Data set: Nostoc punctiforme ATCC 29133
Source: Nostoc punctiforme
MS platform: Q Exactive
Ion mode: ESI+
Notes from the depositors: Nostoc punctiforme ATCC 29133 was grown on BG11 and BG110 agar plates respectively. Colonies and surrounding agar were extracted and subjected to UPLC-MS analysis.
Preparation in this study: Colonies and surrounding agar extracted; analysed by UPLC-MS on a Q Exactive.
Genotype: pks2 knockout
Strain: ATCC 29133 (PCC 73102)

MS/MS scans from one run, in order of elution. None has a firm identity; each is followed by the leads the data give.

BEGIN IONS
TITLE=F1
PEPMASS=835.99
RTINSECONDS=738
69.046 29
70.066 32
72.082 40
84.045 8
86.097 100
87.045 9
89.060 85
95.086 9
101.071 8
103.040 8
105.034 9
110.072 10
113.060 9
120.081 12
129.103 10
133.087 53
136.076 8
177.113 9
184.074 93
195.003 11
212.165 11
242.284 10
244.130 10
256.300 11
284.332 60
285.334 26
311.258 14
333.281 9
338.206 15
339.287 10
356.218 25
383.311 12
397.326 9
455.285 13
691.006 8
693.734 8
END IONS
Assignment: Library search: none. Formula: undetermined. Low-mass fragments fit 136.076 C8H10NO+, 133.087 C6H13O3+, 113.060 C6H9O2+, 110.072 C5H8N3+, 103.040 C4H7O3+, 101.071 C4H9N2O+, 95.086 C7H11+, 89.060 C4H9O2+, 87.045 C4H7O2+, 86.097 C5H12N+, 84.045 C4H6NO+, 72.082 C4H10N+, 70.066 C4H8N+, 69.046 C3H5N2+.

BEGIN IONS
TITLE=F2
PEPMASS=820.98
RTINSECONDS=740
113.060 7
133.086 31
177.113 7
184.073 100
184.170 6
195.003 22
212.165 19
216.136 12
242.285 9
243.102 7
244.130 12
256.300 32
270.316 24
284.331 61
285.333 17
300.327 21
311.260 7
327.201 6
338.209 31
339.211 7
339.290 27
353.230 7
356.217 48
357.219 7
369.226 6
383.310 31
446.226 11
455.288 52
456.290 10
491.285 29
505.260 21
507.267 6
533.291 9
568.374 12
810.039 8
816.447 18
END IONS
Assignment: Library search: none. Formula: undetermined. Low-mass fragments fit 133.086 C6H13O3+, 113.060 C6H9O2+.

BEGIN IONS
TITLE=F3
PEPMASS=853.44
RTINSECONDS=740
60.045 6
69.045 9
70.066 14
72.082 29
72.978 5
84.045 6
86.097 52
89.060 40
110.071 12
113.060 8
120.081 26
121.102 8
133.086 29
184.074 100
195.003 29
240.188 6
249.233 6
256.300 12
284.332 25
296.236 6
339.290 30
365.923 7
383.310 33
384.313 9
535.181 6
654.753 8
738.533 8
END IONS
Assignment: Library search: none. Formula: undetermined. Low-mass fragments fit 133.086 C6H13O3+, 121.102 C9H13+, 113.060 C6H9O2+, 110.071 C5H8N3+, 89.060 C4H9O2+, 86.097 C5H12N+, 84.045 C4H6NO+, 72.082 C4H10N+, 70.066 C4H8N+, 69.045 C3H5N2+, 60.045 C2H6NO+.

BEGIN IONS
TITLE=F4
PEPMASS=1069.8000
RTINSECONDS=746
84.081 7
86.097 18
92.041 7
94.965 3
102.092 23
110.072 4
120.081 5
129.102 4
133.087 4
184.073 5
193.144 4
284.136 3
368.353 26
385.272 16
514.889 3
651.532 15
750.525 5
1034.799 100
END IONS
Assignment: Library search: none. Formula: undetermined. Low-mass fragments fit 102.092 C5H12NO+, 86.097 C5H12N+, 84.081 C5H10N+.

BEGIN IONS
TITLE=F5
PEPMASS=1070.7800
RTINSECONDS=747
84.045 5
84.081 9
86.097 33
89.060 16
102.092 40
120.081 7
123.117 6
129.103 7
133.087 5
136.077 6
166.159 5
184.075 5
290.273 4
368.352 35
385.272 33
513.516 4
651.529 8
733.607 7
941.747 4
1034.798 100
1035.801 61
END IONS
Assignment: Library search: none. Formula: undetermined. Low-mass fragments fit 166.159 C11H20N+, 136.077 C8H10NO+, 123.117 C9H15+, 102.092 C5H12NO+, 89.060 C4H9O2+, 86.097 C5H12N+, 84.081 C5H10N+, 84.045 C4H6NO+.

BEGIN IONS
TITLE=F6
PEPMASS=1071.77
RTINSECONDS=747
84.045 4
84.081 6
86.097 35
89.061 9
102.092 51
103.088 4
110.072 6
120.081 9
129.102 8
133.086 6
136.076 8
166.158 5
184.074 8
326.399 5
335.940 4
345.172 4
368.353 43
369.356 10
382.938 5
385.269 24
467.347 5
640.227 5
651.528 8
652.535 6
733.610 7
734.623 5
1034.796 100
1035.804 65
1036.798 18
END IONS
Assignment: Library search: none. Formula: undetermined. Low-mass fragments fit 136.076 C8H10NO+, 102.092 C5H12NO+, 89.061 C4H9O2+, 86.097 C5H12N+, 84.081 C5H10N+.

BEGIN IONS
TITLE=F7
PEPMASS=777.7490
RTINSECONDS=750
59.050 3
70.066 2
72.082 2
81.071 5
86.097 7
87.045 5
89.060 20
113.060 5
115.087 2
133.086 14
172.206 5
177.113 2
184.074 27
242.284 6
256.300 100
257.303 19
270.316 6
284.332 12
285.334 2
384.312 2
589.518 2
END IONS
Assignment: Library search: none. Formula: undetermined. Low-mass fragments fit 89.060 C4H9O2+, 86.097 C5H12N+, 81.071 C6H9+.

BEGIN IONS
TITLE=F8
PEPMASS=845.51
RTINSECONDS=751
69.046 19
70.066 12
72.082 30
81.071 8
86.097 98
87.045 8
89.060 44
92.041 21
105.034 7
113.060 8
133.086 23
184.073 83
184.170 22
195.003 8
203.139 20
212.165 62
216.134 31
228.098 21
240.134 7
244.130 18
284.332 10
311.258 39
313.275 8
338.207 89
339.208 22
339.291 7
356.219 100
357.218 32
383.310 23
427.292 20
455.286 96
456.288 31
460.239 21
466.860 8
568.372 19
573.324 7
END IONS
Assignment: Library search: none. Formula: undetermined. Low-mass fragments fit 133.086 C6H13O3+, 113.060 C6H9O2+, 89.060 C4H9O2+, 87.045 C4H7O2+, 86.097 C5H12N+, 81.071 C6H9+, 72.082 C4H10N+, 70.066 C4H8N+, 69.046 C3H5N2+.

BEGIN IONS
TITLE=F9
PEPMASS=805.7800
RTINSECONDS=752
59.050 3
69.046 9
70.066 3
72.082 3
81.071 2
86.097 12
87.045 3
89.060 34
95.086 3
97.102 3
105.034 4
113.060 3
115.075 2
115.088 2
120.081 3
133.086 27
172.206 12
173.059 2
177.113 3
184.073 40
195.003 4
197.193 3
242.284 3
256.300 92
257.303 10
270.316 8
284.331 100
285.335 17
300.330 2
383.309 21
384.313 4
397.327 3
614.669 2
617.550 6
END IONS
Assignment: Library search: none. Formula: undetermined. Low-mass fragments fit 172.206 C11H26N+, 133.086 C6H13O3+, 89.060 C4H9O2+, 86.097 C5H12N+, 69.046 C3H5N2+.

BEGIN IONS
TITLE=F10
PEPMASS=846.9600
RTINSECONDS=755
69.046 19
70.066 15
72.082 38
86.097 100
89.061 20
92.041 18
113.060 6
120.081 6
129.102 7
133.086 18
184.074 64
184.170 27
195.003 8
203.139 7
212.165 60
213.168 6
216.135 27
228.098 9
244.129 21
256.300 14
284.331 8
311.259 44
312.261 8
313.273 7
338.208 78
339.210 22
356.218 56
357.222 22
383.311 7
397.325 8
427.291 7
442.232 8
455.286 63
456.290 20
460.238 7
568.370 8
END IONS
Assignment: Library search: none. Formula: undetermined. Low-mass fragments fit 113.060 C6H9O2+, 89.061 C4H9O2+, 86.097 C5H12N+, 72.082 C4H10N+, 70.066 C4H8N+.

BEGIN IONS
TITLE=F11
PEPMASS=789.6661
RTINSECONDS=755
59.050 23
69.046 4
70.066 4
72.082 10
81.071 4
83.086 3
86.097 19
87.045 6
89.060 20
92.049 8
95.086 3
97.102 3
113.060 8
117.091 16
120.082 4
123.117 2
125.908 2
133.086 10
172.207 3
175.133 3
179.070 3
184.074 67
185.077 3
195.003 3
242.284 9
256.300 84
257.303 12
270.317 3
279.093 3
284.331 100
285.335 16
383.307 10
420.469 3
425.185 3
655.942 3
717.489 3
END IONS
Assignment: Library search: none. Formula: undetermined. Low-mass fragments fit 133.086 C6H13O3+, 117.091 C6H13O2+, 89.060 C4H9O2+, 87.045 C4H7O2+, 86.097 C5H12N+, 72.082 C4H10N+, 59.050 C3H7O+.

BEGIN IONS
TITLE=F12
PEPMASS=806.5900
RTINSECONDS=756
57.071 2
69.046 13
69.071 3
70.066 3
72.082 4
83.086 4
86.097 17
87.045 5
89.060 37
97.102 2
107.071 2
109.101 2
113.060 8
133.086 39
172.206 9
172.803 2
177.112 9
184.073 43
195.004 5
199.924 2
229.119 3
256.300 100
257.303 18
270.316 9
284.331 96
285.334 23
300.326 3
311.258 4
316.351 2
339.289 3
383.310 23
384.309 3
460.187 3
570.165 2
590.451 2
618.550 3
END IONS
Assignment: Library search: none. Formula: undetermined. Low-mass fragments fit 172.206 C11H26N+, 133.086 C6H13O3+, 113.060 C6H9O2+, 89.060 C4H9O2+, 86.097 C5H12N+, 69.046 C3H5N2+.

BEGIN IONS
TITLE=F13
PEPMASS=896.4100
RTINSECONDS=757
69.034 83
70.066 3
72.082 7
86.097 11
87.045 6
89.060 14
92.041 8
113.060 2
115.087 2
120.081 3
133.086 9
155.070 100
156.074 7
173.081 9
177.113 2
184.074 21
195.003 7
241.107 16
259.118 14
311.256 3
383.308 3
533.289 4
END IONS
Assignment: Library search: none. Formula: undetermined. Low-mass fragments fit 89.060 C4H9O2+, 87.045 C4H7O2+, 86.097 C5H12N+, 72.082 C4H10N+, 69.034 C4H5O+.

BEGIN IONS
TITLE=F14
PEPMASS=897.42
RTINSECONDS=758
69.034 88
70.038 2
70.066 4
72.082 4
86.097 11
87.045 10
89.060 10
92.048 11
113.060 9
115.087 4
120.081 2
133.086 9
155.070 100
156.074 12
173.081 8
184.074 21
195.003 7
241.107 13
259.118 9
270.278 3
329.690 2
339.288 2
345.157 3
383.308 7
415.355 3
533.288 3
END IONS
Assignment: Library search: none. Formula: undetermined. Low-mass fragments fit 113.060 C6H9O2+, 89.060 C4H9O2+, 87.045 C4H7O2+, 86.097 C5H12N+, 69.034 C4H5O+.

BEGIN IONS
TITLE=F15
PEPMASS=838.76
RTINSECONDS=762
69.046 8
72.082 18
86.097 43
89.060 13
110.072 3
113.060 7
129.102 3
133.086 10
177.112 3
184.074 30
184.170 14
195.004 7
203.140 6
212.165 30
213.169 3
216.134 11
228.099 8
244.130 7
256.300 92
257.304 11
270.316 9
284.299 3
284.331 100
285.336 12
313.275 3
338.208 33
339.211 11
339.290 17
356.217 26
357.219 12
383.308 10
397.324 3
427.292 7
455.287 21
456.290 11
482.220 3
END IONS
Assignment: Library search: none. Formula: undetermined. Low-mass fragments fit 133.086 C6H13O3+, 113.060 C6H9O2+, 89.060 C4H9O2+, 86.097 C5H12N+, 72.082 C4H10N+, 69.046 C3H5N2+.

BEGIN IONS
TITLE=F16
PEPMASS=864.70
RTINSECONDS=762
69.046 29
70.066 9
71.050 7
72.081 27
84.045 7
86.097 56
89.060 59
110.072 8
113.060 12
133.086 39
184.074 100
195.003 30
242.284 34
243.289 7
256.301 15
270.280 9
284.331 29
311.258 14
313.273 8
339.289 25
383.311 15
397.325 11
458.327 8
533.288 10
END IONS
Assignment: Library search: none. Formula: undetermined. Low-mass fragments fit 133.086 C6H13O3+, 113.060 C6H9O2+, 89.060 C4H9O2+, 86.097 C5H12N+, 84.045 C4H6NO+, 72.081 C4H10N+, 71.050 C4H7O+, 70.066 C4H8N+, 69.046 C3H5N2+.
